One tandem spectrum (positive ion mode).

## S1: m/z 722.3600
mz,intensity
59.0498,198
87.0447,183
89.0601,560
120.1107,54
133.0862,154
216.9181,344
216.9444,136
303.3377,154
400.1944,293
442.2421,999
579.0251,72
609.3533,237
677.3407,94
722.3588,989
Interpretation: Low-mass fragments fit 133.0862 C6H13O3+, 89.0601 C4H9O2+, 87.0447 C4H7O2+, 59.0498 C3H7O+. Commonly read as 133.0862 (polyethylene glycol unit), 89.0601 (polyethylene glycol unit), though other structures fit. No confident formula. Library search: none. RT = 2.8 min

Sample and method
Species: Staphylococcus
Mass spectrometer: Q Exactive HF
Preparation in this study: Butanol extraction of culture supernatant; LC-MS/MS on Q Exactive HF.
Sample metadata: medium: BM
Project: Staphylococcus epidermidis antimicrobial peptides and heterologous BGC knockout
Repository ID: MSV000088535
